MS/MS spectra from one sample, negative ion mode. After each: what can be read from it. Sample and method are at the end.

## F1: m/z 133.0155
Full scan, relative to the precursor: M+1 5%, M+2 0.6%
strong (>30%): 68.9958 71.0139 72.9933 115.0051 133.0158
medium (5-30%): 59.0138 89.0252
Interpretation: Ion formula probably C5HN4O-. This scan alone may not settle the call. Retention 8.0 min. CE 53.

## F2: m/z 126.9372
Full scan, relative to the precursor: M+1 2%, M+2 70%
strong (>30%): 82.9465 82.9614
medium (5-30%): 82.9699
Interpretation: Likely inorganic or metal-containing ion. Confidence 0.80. Retention 8.0 min. CE 53.

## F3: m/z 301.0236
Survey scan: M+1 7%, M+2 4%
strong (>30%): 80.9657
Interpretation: Ion C8H13O10S-, likely [M-H]- of C8H14O10S; structure open. Confidence 0.74. Retention 8.0 min. CE 53.
Peaks:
  80.9657 = HO3S-

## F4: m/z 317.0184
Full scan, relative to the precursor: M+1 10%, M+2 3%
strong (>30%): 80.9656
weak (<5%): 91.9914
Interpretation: Ion formula probably C8H13O11S-. This scan alone may not settle the call. Confidence 0.75. Retention 8.0 min. CE 53.
Peaks:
  80.9656 = HO3S-

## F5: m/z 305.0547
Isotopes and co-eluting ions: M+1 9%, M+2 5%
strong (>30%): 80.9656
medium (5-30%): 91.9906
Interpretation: Ranked ion formulas (unconfirmed): C8H17O10S- 0.50. The first would be C8H18O10S as [M-H]-. Retention 8.0 min. CE 53.

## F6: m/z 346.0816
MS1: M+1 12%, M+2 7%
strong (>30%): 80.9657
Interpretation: Unassigned. Retention 8.0 min. CE 53.

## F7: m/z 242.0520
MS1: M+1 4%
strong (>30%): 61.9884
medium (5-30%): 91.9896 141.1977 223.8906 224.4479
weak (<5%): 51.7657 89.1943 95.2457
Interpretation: Ion formula probably C6H12NO9-. This scan alone may not settle the call. Confidence 0.72. Retention 8.0 min. CE 53.

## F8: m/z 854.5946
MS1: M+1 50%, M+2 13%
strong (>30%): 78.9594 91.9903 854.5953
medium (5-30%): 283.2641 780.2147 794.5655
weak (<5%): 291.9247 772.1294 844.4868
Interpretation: Ion formula probably C47H85NO10P-. Confidence 0.77. Retention 8.1 min. CE 53.
Peaks:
  854.5953 = C47H85NO10P- precursor
  283.2641 = C18H35O2-
  78.9594 = O3P-

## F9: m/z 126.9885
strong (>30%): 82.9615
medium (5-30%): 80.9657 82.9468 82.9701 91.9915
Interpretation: Likely inorganic or metal-containing ion. Confidence 0.80. The spectrum may be mixed. Retention 8.1 min. CE 53.

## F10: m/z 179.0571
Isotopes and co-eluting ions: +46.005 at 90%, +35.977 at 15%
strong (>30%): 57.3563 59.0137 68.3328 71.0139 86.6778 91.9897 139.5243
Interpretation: Ion formula probably C7H7N4O2-. Much of the strong signal is not assigned to this ion. Retention 8.1 min. CE 53.

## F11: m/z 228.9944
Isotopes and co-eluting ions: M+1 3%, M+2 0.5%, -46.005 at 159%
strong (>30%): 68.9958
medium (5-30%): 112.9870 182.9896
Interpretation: Ion formula probably C4H3F6O4-. Confidence 0.84. Retention 8.1 min. CE 53.
Peaks:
  182.9896 = C3HF6O2- (loss of CH2O2)
  68.9958 = CF3-

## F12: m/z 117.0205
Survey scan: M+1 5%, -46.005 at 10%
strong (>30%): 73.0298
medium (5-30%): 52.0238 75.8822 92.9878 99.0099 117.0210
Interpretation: Ion formula probably C5HN4-. Another ion of the same compound would help confirm this. Retention 8.1 min. CE 53.

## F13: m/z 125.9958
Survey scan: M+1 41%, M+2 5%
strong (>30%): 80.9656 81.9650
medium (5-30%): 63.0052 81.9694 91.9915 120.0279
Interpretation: Likely inorganic or metal-containing ion. Confidence 0.80. Retention 8.1 min. CE 53.

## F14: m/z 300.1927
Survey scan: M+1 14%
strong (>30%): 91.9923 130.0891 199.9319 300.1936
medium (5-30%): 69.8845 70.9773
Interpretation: Composition C14H26N3O4-; not identified further. This scan alone may not settle the call. Much of the strong signal is not assigned to this ion. Retention 8.2 min. CE 53.

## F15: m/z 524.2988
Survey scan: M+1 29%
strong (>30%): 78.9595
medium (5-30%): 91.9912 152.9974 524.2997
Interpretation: Ion formula probably C24H47NO9P-. Class: Glycerophospholipids. Confidence 0.64. Retention 8.3 min. CE 53.
Peaks:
  524.2997 = C24H47NO9P- precursor
  78.9595 = O3P-

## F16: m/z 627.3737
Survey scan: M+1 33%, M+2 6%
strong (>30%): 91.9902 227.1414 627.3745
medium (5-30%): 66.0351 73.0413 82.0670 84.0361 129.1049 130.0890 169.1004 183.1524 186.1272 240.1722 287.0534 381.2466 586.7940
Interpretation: Small ions: 73.0413 C2H5N2O-, 66.0351 C4H4N-. Retention 8.3 min. CE 53.

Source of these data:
Mass spectrometer: Thermo Q Exactive Orbitrap
Sample metadata: run type: pooled QC; material: Duodenum; chromatography: HILIC; Merck SeQuant ZIC-HILIC (150 x 2.1 mm, 5 µm); sample source: Quality Control; treatment group: Quality Control
Dataset: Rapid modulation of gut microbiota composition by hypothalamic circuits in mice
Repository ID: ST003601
